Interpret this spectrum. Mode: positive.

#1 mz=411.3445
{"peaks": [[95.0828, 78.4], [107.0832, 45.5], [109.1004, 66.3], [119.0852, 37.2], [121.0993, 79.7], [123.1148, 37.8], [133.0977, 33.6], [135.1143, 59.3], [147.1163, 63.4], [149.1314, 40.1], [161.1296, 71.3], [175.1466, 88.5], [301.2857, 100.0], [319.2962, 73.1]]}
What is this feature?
Tentatively the lipid MG 22:2 (C25H46O4, [M+H]+). Much of the strong signal is not assigned to this ion. RT 7.9 min.

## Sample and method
Source given for the study: animalia
Instrument: maXis
Preparation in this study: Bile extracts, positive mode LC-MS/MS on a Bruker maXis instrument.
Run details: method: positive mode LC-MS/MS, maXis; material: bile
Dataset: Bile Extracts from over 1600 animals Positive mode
